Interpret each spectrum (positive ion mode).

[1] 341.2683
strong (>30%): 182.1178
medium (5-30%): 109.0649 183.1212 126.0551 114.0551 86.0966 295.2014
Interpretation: Ion formula probably C20H37O4+. Much of the strong signal is not assigned to this ion. Observed at 206 s.

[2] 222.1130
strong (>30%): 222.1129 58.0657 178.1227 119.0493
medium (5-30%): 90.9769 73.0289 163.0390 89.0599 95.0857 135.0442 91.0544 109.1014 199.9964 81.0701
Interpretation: Ion formula probably C12H16NO3+. Confidence 0.74. Observed at 206 s.
Peaks: 58.0657 C3H8N+; 73.0289 C3H5O2+; 81.0701 C6H9+; 91.0544 C7H7+; 95.0857 C7H11+; 109.1014 C8H13+; 119.0493 C8H7O+; 135.0442 C8H7O2+ (C4H9NO lost); 163.0390 C9H7O3+ (C3H9N lost); 178.1227 C11H16NO+ (CO2 lost); 222.1129 C12H16NO3+ (precursor)

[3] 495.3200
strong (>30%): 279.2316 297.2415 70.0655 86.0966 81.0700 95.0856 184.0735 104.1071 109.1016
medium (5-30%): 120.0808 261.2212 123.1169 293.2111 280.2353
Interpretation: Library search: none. No formula scored well. Fragments with one fitting formula: 123.1169 C9H15+, 109.1016 C8H13+, 104.1071 C5H14NO+, 95.0856 C7H11+, 86.0966 C5H12N+, 81.0700 C6H9+, 70.0655 C4H8N+. Often a marker: 104.1071 (choline), 70.0655 (proline immonium); isomers are possible. Observed at 206 s.

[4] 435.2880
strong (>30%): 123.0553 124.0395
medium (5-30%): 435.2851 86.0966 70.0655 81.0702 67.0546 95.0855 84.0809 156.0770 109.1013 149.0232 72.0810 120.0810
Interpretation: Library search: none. Tentative formulas, best first: C24H39N2O5+ 0.12. Fragments with one fitting formula: 109.1013 C8H13+, 95.0855 C7H11+, 86.0966 C5H12N+, 84.0809 C5H10N+, 81.0702 C6H9+, 72.0810 C4H10N+, 70.0655 C4H8N+, 67.0546 C5H7+. Often a marker: 86.0966 (leucine or isoleucine immonium), 70.0655 (proline immonium); isomers are possible. Observed at 207 s.

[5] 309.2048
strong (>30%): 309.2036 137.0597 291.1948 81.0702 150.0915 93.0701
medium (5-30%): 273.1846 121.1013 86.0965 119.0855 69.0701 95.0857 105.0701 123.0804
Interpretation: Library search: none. No formula scored well. Precursor loses H2O to 291.1948, 2 H2O to 273.1846. Fragments with one fitting formula: 121.1013 C9H13+, 119.0855 C9H11+, 105.0701 C8H9+, 95.0857 C7H11+, 93.0701 C7H9+, 86.0965 C5H12N+, 81.0702 C6H9+, 69.0701 C5H9+. Often a marker: 86.0965 (leucine or isoleucine immonium); isomers are possible. Observed at 207 s.

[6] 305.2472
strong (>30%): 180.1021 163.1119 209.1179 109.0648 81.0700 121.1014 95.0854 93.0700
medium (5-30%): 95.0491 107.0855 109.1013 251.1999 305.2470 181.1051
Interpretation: Ion formula C20H33O2+; adduct and structure open. Confidence 0.99. Observed at 208 s.
Peaks: 81.0700 C6H9+; 93.0700 C7H9+; 95.0491 C6H7O+; 95.0854 C7H11+; 107.0855 C8H11+; 109.0648 C7H9O+; 109.1013 C8H13+; 121.1014 C9H13+; 163.1119 C11H15O+; 251.1999 C16H27O2+ (C4H6 lost); 305.2470 C20H33O2+ (precursor)

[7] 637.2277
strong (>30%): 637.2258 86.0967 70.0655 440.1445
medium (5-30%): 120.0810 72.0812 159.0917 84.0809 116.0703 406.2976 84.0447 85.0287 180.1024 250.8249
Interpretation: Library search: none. No formula scored well. Fragments with one fitting formula: 159.0917 C10H11N2+, 116.0703 C5H10NO2+, 86.0967 C5H12N+, 85.0287 C4H5O2+, 84.0809 C5H10N+, 84.0447 C4H6NO+, 72.0812 C4H10N+, 70.0655 C4H8N+. Often a marker: 159.0917 (tryptophan immonium), 86.0967 (leucine or isoleucine immonium), 84.0809 (lysine or pipecolate immonium); isomers are possible. Observed at 209 s.

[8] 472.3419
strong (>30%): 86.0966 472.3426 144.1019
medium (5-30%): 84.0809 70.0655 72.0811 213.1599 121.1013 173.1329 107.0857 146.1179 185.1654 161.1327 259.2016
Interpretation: Ion formula probably C29H46NO4+. Another ion of the same compound would help confirm this. Confidence 0.71. Observed at 209 s.
Peaks: 107.0857 C8H11+; 121.1013 C9H13+; 161.1327 C12H17+; 173.1329 C13H17+; 472.3426 C29H46NO4+ (precursor)

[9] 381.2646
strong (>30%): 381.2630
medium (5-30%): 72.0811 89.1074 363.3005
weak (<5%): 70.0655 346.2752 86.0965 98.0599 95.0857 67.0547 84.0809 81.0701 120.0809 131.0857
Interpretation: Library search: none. No formula scored well. Fragments with one fitting formula: 131.0857 C10H11+, 95.0857 C7H11+, 89.1074 C4H13N2+, 86.0965 C5H12N+, 84.0809 C5H10N+, 81.0701 C6H9+, 72.0811 C4H10N+, 70.0655 C4H8N+, 67.0547 C5H7+. Often a marker: 70.0655 (proline immonium); isomers are possible. Observed at 210 s.

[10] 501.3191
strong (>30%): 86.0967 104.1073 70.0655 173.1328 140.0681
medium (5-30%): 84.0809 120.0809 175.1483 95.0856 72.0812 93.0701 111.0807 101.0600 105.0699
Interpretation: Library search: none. No formula scored well. Fragments with one fitting formula: 173.1328 C13H17+, 111.0807 C7H11O+, 105.0699 C8H9+, 104.1073 C5H14NO+, 101.0600 C5H9O2+, 95.0856 C7H11+, 93.0701 C7H9+, 86.0967 C5H12N+, 84.0809 C5H10N+, 72.0812 C4H10N+, 70.0655 C4H8N+. Often a marker: 104.1073 (choline), 86.0967 (leucine or isoleucine immonium), 84.0809 (lysine or pipecolate immonium); isomers are possible. Observed at 211 s.

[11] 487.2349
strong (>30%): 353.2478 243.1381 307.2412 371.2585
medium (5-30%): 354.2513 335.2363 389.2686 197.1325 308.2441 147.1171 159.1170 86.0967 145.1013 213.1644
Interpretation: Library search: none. No formula scored well. Fragments with one fitting formula: 159.1170 C12H15+, 147.1171 C11H15+, 145.1013 C11H13+, 86.0967 C5H12N+. Observed at 211 s.

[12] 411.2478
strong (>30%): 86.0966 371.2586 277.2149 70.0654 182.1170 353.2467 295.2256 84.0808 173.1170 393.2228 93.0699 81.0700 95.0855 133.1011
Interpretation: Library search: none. No formula scored well. Fragments with one fitting formula: 133.1011 C10H13+, 95.0855 C7H11+, 93.0699 C7H9+, 86.0966 C5H12N+, 84.0808 C5H10N+, 81.0700 C6H9+, 70.0654 C4H8N+. Often a marker: 86.0966 (leucine or isoleucine immonium), 84.0808 (lysine or pipecolate immonium), 70.0654 (proline immonium); isomers are possible. Observed at 212 s.

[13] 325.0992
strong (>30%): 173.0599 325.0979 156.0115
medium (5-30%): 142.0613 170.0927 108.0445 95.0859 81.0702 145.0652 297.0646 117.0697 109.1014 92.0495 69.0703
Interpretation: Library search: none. No formula scored well. Fragments with one fitting formula: 117.0697 C9H9+, 109.1014 C8H13+, 95.0859 C7H11+, 92.0495 C6H6N+, 81.0702 C6H9+, 69.0703 C5H9+. Observed at 212 s.

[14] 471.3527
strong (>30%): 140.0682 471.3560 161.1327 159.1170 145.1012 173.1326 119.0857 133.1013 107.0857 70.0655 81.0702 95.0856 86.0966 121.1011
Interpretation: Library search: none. No formula scored well. Fragments with one fitting formula: 173.1326 C13H17+, 161.1327 C12H17+, 159.1170 C12H15+, 145.1012 C11H13+, 133.1013 C10H13+, 121.1011 C9H13+, 119.0857 C9H11+, 107.0857 C8H11+, 95.0856 C7H11+, 86.0966 C5H12N+, 81.0702 C6H9+, 70.0655 C4H8N+. Often a marker: 86.0966 (leucine or isoleucine immonium), 70.0655 (proline immonium); isomers are possible. Observed at 214 s.

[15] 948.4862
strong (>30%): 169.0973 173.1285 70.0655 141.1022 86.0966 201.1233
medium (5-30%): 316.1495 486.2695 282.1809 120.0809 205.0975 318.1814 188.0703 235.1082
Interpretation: Ion formula probably C47H66N9O12+. Confidence 0.87. Observed at 215 s.
Peaks: 70.0655 C4H8N+; 86.0966 C5H12N+; 141.1022 C7H13N2O+; 169.0973 C8H13N2O2+; 173.1285 C8H17N2O2+; 188.0703 C11H10NO2+; 201.1233 C9H17N2O3+; 205.0975 C11H13N2O2+; 235.1082 C12H15N2O3+; 282.1809 C14H24N3O3+; 318.1814 C17H24N3O3+

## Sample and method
Sample origin: Mus musculus
Acquired on: QExactive
Material: feces
Strain: DBA/2J
Time: 2 weeks
Project: Mouse Paroxetine administration
